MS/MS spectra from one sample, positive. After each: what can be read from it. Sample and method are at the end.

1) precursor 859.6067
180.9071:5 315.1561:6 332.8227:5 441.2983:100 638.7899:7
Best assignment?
Tentative composition C52H84NaO8+. (p = 0.81). Retention 12.9 min.
Peak assignments: 441.2983 = C26H42NaO4+

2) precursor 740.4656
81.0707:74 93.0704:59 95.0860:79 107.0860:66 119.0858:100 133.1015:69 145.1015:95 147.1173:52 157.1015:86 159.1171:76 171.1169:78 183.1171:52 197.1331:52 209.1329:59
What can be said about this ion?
Fragments with one fitting formula: 157.1015 C12H13+, 147.1173 C11H15+, 145.1015 C11H13+, 133.1015 C10H13+, 119.0858 C9H11+, 107.0860 C8H11+, 95.0860 C7H11+, 93.0704 C7H9+, 81.0707 C6H9+. Retention 12.9 min.

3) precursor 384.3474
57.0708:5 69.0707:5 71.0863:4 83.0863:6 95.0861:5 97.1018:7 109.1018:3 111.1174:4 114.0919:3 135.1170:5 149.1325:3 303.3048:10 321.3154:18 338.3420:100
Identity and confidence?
The ion is C23H46NO3+. Retention 12.9 min.

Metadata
Species: Halapricum desulfurican
Instrument: Q Exactive
Material: archaeal cells, intact polar lipids
Strain: HSR12-1
Project: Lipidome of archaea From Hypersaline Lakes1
